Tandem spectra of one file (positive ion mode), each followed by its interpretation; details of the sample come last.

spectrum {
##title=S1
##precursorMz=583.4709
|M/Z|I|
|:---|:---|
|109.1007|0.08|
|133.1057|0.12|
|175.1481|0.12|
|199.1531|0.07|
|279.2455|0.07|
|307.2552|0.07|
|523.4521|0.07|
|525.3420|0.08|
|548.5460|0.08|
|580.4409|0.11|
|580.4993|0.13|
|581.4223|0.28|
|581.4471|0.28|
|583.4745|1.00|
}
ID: Small ions: 109.1007 C8H13+. No confident formula. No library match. Retention time: 757 s.

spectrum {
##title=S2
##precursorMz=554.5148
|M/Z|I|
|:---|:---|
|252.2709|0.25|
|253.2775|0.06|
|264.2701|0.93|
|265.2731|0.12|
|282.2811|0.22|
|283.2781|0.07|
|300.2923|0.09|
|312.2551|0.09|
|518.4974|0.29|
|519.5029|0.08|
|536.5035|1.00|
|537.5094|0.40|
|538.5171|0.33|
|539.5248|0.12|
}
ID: Tentatively the lipid Cer 34:1;O3 (C34H67NO4, [M+H]+). A better scan would help confirm this. (p = 0.69). Retention time: 803 s.
Peak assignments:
- 536.5035: C34H66NO3+ (H2O lost)
- 312.2551: C18H34NO3+
- 264.2701: C18H34N+

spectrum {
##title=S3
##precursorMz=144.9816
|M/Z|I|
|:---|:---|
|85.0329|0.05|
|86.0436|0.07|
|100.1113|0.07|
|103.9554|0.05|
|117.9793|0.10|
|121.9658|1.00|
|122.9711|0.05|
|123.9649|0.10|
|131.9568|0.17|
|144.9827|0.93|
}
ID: Reads as inorganic or metal-containing ion. (p = 0.80). Retention time: 766 s.

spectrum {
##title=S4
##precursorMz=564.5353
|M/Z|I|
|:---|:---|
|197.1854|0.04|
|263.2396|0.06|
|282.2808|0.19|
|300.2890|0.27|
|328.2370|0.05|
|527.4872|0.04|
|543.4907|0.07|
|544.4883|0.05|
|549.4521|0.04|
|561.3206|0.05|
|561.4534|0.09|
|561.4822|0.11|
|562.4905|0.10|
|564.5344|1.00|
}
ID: Best ion formula, uncertain: C36H70NO3+. Retention time: 774 s.

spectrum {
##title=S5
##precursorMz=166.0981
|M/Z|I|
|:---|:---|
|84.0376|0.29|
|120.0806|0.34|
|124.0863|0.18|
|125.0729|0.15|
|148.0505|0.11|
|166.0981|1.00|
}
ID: Best ion formula, uncertain: C8H12N3O+. Retention time: 762 s.

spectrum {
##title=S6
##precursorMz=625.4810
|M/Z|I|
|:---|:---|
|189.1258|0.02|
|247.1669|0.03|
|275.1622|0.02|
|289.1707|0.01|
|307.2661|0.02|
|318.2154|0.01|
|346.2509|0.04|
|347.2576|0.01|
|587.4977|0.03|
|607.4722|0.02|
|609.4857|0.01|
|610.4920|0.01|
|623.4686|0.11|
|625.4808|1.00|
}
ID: Best ion formula, uncertain: C38H66NaO5+. Another ion of the same compound would help confirm this. Retention time: 755 s.

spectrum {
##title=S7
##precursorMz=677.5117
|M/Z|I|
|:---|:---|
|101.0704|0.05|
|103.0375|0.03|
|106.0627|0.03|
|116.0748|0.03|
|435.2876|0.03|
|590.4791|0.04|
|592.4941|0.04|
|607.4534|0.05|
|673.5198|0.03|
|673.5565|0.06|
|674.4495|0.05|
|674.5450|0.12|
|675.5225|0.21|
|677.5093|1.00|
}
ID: Best ion formula, uncertain: C37H70N2NaO7+. Another ion of the same compound would help confirm this. Retention time: 790 s.

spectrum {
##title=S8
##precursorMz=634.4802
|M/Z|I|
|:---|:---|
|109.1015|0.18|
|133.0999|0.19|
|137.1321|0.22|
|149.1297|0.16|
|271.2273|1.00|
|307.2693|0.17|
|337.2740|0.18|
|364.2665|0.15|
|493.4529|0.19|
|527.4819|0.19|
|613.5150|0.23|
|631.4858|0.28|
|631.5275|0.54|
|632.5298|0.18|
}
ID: Tentatively the lipid PA O-31:2 (C34H65O7P, [M+NH4]+). Retention time: 777 s.

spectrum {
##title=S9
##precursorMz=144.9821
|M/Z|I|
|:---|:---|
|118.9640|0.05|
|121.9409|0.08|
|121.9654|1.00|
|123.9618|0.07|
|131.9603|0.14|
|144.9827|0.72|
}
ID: Reads as inorganic or metal-containing ion. (p = 0.80). Retention time: 807 s.

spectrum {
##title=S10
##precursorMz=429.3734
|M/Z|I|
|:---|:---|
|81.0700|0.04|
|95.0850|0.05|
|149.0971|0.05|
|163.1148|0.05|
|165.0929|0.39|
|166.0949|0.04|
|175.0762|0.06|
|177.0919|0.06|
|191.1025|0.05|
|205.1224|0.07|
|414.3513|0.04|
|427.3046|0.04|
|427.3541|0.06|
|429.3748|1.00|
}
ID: Ion formula C29H49O2+; adduct and structure open. Retention time: 766 s.

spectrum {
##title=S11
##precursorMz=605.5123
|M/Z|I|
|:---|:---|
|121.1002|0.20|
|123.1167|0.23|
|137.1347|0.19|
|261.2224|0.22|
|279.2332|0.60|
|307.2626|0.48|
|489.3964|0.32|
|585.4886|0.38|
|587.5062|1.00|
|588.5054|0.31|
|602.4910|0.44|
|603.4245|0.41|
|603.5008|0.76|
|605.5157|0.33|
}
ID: Best ion formula, uncertain: C38H69O5+. A better scan would help confirm this. Retention time: 751 s.

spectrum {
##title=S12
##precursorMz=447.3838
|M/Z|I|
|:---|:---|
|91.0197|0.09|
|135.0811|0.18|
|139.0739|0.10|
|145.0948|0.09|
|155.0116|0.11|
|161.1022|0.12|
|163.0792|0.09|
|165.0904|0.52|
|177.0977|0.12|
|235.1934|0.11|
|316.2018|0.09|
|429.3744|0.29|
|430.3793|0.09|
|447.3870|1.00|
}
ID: Candidate ion formulas, none certain: C29H51O3+ (29% of fragment height). Under C29H51O3+: main product ions: 429.3744 C29H49O2+, 165.0904 C10H13O2+, 135.0811 C9H11O+. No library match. Retention time: 804 s.

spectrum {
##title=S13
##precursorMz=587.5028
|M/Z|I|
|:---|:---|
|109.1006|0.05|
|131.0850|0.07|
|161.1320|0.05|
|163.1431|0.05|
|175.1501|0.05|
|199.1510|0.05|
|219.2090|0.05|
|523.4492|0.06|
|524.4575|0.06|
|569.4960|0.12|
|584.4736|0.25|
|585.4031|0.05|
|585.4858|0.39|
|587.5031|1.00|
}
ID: Best ion formula, uncertain: C38H67O4+. A better scan would help confirm this. Retention time: 753 s.

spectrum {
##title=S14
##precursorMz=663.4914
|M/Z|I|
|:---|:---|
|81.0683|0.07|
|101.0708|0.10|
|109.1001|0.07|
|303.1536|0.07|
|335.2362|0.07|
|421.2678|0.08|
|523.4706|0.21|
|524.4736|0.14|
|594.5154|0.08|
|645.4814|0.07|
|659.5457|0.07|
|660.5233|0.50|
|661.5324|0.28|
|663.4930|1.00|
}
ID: Best ion formula, uncertain: C36H68N2NaO7+. Another ion of the same compound would help confirm this. Retention time: 776 s.

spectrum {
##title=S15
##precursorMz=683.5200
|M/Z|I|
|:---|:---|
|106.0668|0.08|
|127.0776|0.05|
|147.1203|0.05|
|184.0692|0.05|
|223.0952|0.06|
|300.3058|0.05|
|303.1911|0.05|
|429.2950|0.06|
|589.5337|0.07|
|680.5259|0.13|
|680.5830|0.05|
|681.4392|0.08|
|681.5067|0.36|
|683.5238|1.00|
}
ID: No confident formula. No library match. Retention time: 794 s.

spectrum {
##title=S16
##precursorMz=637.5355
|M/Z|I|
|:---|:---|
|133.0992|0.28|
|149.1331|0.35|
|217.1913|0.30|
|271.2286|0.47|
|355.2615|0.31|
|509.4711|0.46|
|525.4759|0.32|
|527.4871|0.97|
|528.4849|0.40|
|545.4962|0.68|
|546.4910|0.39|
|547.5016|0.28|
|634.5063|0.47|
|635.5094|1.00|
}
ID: Small ions: 149.1331 C11H17+. No confident formula. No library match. Retention time: 795 s.

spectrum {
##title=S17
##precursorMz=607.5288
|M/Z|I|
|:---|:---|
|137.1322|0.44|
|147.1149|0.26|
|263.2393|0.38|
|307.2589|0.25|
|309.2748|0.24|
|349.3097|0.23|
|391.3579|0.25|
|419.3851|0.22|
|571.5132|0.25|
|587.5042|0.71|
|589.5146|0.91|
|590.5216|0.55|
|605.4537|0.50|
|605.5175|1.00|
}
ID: Best ion formula, uncertain: C38H71O5+. A better scan would help confirm this. Retention time: 794 s.

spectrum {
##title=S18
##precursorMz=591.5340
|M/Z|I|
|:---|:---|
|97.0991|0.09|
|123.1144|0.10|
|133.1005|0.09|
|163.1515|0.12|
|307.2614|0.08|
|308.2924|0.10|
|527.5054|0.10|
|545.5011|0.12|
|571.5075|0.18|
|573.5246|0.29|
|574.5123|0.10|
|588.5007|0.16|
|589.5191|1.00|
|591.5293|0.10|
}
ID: Best ion formula, uncertain: C38H71O4+. A better scan would help confirm this. Retention time: 804 s.

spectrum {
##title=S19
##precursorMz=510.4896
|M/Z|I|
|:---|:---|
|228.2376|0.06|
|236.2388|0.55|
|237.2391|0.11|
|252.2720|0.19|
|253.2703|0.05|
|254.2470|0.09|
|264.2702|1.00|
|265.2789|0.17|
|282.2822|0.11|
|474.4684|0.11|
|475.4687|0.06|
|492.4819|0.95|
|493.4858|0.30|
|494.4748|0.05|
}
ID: Ion formula C32H64NO3+; adduct and structure open. A better scan would help confirm this. Retention time: 784 s.

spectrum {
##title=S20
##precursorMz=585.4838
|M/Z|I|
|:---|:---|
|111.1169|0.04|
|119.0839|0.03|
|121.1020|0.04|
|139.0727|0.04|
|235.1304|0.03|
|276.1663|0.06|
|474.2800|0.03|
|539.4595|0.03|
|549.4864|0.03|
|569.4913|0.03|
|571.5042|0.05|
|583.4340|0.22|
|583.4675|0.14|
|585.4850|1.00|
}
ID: Best ion formula, uncertain: C36H66NaO4+. Another ion of the same compound would help confirm this. Retention time: 786 s.

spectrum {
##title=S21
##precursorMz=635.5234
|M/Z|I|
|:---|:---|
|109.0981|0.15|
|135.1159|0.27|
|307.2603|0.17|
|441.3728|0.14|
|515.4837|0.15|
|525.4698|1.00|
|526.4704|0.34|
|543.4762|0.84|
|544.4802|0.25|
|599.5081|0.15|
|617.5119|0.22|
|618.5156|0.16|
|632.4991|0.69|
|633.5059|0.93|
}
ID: Ion formula C39H71O6+; adduct and structure open. A better scan would help confirm this. Retention time: 757 s.

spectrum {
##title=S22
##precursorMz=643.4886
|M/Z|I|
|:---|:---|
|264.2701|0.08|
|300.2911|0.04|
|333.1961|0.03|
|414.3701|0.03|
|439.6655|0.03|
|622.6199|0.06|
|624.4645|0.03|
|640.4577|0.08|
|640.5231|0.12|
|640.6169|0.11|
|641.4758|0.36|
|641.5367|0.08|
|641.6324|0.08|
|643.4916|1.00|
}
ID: Best ion formula, uncertain: C38H68NaO6+. A better scan would help confirm this. Retention time: 759 s.

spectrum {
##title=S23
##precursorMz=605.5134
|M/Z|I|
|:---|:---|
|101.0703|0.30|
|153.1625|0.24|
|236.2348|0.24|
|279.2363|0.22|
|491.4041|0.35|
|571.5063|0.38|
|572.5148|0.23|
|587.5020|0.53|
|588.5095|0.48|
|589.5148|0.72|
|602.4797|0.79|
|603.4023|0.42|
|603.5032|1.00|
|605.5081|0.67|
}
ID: Mass differences fit H2O to 587.5020. Small ions: 101.0703 C4H9N2O+. No confident formula. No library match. Retention time: 787 s.

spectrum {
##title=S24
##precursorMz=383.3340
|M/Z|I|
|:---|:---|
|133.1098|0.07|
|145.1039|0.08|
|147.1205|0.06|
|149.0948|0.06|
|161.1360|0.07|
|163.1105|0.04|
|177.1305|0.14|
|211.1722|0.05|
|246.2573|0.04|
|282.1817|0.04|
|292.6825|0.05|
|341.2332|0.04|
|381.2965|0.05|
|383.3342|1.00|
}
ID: No confident formula. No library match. Retention time: 770 s.

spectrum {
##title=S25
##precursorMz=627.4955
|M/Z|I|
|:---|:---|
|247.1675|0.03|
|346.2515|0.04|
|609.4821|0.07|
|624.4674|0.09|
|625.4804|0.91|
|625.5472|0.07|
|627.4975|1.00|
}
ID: Best ion formula, uncertain: C38H68NaO5+. Another ion of the same compound would help confirm this. Retention time: 752 s.

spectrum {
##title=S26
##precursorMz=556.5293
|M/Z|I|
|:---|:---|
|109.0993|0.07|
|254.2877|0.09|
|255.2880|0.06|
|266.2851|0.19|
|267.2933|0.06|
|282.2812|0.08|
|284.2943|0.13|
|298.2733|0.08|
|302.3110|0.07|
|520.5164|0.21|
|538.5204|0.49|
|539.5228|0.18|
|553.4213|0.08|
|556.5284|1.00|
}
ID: Tentatively the lipid Cer 34:0;O3 (C34H69NO4, [M+H]+). Retention time: 794 s.

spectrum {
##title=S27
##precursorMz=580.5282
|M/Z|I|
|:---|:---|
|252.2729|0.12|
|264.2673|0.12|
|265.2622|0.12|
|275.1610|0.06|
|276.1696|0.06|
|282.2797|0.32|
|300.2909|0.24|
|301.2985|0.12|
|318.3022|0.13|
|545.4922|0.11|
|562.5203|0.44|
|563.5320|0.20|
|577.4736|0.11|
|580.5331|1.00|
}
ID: Ion C36H70NO4+, likely [M+H]+ of C36H69NO4; structure open. A better scan would help confirm this. (p = 0.71). Retention time: 772 s.
Peak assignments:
- 580.5331: C36H70NO4+ precursor
- 562.5203: C36H68NO3+ (H2O lost)
- 545.4922: C36H65O3+ (H2O + NH3 lost)
- 318.3022: C18H40NO3+
- 300.2909: C18H38NO2+
- 282.2797: C18H36NO+
- 264.2673: C18H34N+

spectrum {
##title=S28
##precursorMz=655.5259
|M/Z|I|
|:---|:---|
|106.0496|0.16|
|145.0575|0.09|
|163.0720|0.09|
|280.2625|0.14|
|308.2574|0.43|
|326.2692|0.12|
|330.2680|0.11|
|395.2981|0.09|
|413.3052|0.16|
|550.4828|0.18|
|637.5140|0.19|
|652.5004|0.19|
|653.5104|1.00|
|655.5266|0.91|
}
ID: Ion C37H71N2O7+, likely [M+H]+ of C37H70N2O7; structure open. Retention time: 790 s.

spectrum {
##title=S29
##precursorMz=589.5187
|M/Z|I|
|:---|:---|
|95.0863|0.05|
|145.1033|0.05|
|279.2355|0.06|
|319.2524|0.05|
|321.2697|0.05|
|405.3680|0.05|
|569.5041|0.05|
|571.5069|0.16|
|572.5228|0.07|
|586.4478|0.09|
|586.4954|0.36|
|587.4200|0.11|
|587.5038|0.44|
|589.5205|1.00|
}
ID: Best ion formula, uncertain: C38H69O4+. A better scan would help confirm this. Retention time: 784 s.

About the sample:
Species: Mus musculus
Instrument: maXis
Preparation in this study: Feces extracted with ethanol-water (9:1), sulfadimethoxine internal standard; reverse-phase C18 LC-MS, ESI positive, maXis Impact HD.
This injection: genotype: Iga knockout; material: feces; time: 11 months; strain: C57Bl/6; health: obese no IgA; extract: ethanol-water (9:1); method: reverse phase C18, ESI positive, maXis Impact HD; antibiotics: none; treatment: high-fat diet
Data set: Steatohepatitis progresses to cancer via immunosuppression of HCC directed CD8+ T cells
